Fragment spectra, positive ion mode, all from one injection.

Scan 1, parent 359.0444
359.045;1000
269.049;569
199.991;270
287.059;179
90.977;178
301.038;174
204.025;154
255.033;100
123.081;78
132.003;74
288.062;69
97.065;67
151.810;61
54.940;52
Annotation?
Low-mass fragments fit 123.081 C8H11O+, 97.065 C6H9O+. No formula scored well. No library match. It comes off at 5.2 min.

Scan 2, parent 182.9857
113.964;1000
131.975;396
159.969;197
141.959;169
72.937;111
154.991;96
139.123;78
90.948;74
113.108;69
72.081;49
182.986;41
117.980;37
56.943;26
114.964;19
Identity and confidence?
Likely inorganic or metal-containing ion. It comes off at 5.6 min.

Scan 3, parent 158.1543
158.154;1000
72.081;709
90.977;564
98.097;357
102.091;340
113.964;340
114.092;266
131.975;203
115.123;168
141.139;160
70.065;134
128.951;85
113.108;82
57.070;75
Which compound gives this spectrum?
Likely formula C9H19NO ([M+H]+, ion C9H20NO+). It comes off at 5.6 min.
Chance of each structure for C9H19NO [M+H]+: N-(2-methylpropyl)pentanamide, CCCCC(=O)NCC(C)C 11%; 3-methyl-N-(2-methylpropyl)butanamide, CC(C)CNC(=O)CC(C)C 8%; N,N-dibutylformamide, CCCCN(C=O)CCCC 4%; none of these 77%
Peak formulas, by exact mass: 57.070 C4H9+; 70.065 C4H8N+; 72.081 C4H10N+; 98.097 C6H12N+; 102.091 C5H12NO+; 114.092 C6H12NO+; 158.154 C9H20NO+ precursor

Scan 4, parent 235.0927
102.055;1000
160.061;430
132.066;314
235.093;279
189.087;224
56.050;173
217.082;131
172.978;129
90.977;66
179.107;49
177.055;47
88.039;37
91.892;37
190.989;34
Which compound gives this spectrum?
[M+H]+ of C8H14N2O6; best candidate, uncertain: Ethylenediaminetriacetic acid, O=C(O)CNCCN(CC(=O)O)CC(=O)O. Likely class: Carboxylic acids and derivatives. It comes off at 5.4 min.
Chance of each structure for C8H14N2O6 [M+H]+: Ethylenediaminetriacetic acid, O=C(O)CNCCN(CC(=O)O)CC(=O)O 69%; none of these 31%
Peak formulas, by exact mass: 56.050 C3H6N+; 102.055 C4H8NO2+; 132.066 C5H10NO3+; 160.061 C6H10NO4+; 189.087 C7H13N2O4+; 217.082 C8H13N2O5+; 235.093 C8H15N2O6+ precursor

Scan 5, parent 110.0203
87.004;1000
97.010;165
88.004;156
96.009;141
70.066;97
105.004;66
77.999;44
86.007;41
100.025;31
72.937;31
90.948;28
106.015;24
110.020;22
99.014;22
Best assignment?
Probably not a sample metabolite as such: magnesium adduct ion, MgC2H4N3O+. This scan alone may not settle the call. It comes off at 5.3 min.

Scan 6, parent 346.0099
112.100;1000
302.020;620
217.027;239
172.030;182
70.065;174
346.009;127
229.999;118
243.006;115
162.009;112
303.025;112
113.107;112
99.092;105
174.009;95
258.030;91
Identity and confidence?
Neutral losses: CO2 to 302.020. Low-mass fragments fit 113.107 C6H13N2+, 99.092 C5H11N2+, 70.065 C4H8N+. No formula scored well. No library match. It comes off at 5.7 min.

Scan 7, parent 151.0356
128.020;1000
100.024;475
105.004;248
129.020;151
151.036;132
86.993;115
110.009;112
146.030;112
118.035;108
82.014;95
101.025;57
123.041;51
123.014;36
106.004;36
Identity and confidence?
Probably not a sample metabolite as such: magnesium adduct ion, MgC5H7N2O2+. It comes off at 5.2 min.

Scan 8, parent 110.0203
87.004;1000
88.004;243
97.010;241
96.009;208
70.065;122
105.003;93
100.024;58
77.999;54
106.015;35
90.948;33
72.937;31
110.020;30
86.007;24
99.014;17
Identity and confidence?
Probably not a sample metabolite as such: magnesium adduct ion, MgC2H4N3O+. It comes off at 5.7 min.

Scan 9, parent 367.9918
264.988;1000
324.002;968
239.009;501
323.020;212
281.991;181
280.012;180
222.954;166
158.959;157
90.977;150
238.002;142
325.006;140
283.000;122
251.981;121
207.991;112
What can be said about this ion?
Likely metal adduct ion. It comes off at 5.7 min.

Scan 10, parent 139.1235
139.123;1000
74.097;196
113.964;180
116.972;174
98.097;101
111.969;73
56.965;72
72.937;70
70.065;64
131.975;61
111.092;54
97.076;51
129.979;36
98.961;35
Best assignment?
Best ion formula, uncertain: C8H15N2+. The call may need more than this one scan. It comes off at 5.3 min.

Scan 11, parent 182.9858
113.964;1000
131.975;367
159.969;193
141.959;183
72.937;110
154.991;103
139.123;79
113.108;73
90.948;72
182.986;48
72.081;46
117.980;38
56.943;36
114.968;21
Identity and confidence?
Likely inorganic or metal-containing ion. It comes off at 5.7 min.

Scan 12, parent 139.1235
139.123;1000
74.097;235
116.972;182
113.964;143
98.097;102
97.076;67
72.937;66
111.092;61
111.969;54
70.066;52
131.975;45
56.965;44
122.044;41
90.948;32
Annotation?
Best ion formula, uncertain: C8H15N2+. The call may need more than this one scan. It comes off at 5.7 min.

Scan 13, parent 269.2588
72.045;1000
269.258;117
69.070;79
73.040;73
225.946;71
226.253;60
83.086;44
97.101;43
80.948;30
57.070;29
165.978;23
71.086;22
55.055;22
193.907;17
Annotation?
Best ion formula, uncertain: C16H33N2O+. This scan alone may not settle the call. It comes off at 5.6 min.
Peak formulas, by exact mass: 69.070 C5H9+; 72.045 C3H6NO+; 73.040 C2H5N2O+; 83.086 C6H11+; 97.101 C7H13+; 226.253 C15H32N+; 269.258 C16H33N2O+ precursor

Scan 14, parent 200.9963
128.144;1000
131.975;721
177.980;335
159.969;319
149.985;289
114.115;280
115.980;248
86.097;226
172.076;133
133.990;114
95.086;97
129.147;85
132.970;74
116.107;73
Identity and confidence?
Likely inorganic or metal-containing ion. This scan alone may not settle the call. It comes off at 5.5 min.

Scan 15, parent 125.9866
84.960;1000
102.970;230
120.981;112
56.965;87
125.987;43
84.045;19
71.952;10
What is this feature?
Probably not a sample metabolite as such: calcium adduct ion, CaC3H4NO2+. It comes off at 5.4 min.

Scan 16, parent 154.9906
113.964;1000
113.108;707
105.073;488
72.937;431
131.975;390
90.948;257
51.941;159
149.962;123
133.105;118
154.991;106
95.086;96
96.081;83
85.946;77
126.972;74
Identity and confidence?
Probably not a sample metabolite as such: iron adduct ion, FeC4H7N2O+. It comes off at 5.4 min.

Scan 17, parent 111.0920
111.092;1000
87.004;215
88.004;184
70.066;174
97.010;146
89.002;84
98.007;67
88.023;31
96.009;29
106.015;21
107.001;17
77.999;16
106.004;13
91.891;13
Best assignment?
Best ion formula, uncertain: C6H11N2+. The call may need more than this one scan. It comes off at 5.2 min.

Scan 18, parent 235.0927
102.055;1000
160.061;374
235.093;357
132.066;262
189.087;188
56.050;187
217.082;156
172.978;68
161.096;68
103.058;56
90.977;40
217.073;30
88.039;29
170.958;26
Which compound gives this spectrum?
[M+H]+ of C8H14N2O6; best candidate, uncertain: Ethylenediaminetriacetic acid, O=C(O)CNCCN(CC(=O)O)CC(=O)O. It comes off at 5.6 min.
Chance of each structure for C8H14N2O6 [M+H]+: Ethylenediaminetriacetic acid, O=C(O)CNCCN(CC(=O)O)CC(=O)O 70%; none of these 30%
Peak formulas, by exact mass: 56.050 C3H6N+; 102.055 C4H8NO2+; 132.066 C5H10NO3+; 160.061 C6H10NO4+; 189.087 C7H13N2O4+; 217.082 C8H13N2O5+; 235.093 C8H15N2O6+ precursor

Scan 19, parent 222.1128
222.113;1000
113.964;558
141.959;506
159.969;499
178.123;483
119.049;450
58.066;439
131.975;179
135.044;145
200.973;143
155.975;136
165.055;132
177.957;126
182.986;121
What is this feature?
Best ion formula, uncertain: C12H16NO3+. It comes off at 5.6 min.

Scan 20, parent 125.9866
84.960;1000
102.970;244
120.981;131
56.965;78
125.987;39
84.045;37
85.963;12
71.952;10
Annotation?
Probably not a sample metabolite as such: calcium adduct ion, CaC3H4NO2+. It comes off at 5.6 min.

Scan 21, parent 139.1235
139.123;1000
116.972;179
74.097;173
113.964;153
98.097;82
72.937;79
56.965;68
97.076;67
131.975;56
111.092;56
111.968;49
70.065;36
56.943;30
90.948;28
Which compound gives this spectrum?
Best ion formula, uncertain: C8H15N2+. The call may need more than this one scan. It comes off at 5.5 min.

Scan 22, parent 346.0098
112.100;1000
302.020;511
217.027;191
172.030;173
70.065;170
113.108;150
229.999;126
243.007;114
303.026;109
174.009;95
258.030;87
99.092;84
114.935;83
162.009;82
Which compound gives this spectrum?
Neutral losses: CO2 to 302.020. Low-mass fragments fit 113.108 C6H13N2+, 99.092 C5H11N2+, 70.065 C4H8N+. No formula scored well. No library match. It comes off at 5.3 min.

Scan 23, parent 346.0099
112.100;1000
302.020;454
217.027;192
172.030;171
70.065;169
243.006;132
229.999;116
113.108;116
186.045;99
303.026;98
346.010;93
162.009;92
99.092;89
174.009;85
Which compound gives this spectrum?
Neutral losses: CO2 to 302.020. Low-mass fragments fit 113.108 C6H13N2+, 99.092 C5H11N2+, 70.065 C4H8N+. No formula scored well. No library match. It comes off at 5.5 min.

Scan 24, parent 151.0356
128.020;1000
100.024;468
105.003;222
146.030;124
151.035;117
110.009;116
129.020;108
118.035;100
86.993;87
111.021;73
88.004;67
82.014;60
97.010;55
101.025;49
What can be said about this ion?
Probably not a sample metabolite as such: magnesium adduct ion, MgC5H7N2O2+. It comes off at 5.4 min.

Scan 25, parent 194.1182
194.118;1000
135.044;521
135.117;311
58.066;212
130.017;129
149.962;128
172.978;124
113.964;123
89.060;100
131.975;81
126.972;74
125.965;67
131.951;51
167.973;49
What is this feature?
Best ion formula, uncertain: C11H16NO2+. It comes off at 5.4 min.
Chance of each structure: (3-carboxyphenyl)methyl-trimethylazanium, C[N+](C)(C)Cc1cccc(C(=O)O)c1 as [M]+ 34%; (4-carboxyphenyl)methyl-trimethylazanium, C[N+](C)(C)Cc1ccc(C(=O)O)cc1 as [M]+ 12%; 1,3-Benzodioxolylbutanamine, CCC(N)Cc1ccc2c(c1)OCO2 as [M+H]+ 5%; none of these 49%
Peak formulas, by exact mass: 58.066 C3H8N+; 135.044 C8H7O2+; 135.117 C10H15+; 194.118 C11H16NO2+ precursor

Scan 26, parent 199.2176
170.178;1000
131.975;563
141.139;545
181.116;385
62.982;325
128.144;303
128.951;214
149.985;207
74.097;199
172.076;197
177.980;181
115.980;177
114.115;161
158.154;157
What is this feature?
Low-mass fragments fit 141.139 C8H17N2+, 128.144 C8H18N+, 74.097 C4H12N+. No formula scored well. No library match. It comes off at 5.7 min.

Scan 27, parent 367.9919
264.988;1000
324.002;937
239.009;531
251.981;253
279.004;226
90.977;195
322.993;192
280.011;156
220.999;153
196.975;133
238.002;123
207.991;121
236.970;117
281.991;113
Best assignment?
Likely metal adduct ion. It comes off at 5.3 min.

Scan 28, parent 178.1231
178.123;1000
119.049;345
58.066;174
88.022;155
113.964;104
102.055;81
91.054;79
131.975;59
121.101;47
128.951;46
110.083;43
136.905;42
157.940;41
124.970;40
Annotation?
Likely formula C11H15NO ([M+H]+, ion C11H16NO+). It comes off at 5.3 min.

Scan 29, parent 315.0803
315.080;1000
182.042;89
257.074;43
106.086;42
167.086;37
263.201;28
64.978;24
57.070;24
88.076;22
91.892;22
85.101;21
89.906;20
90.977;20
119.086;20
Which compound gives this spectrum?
[M+Na]+ of C10H16N2O8, probably EDTA, O=C(O)CN(CCN(CC(=O)O)CC(=O)O)CC(=O)O. It comes off at 5.4 min.
Chance of each structure for C10H16N2O8 [M+Na]+: EDTA, O=C(O)CN(CCN(CC(=O)O)CC(=O)O)CC(=O)O 71%; none of these 29%
Peak formulas, by exact mass: 57.070 C4H9+; 85.101 C6H13+; 88.076 C4H10NO+; 106.086 C4H12NO2+; 119.086 C9H11+; 182.042 C6H9NNaO4+; 257.074 C8H14N2NaO6+; 315.080 C10H16N2NaO8+ precursor

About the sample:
Species: Rattus norvegicus
Mass spectrometer: Q Exactive
This injection: sex: male
Data set: Nicotine Feeding Response Metabolomics
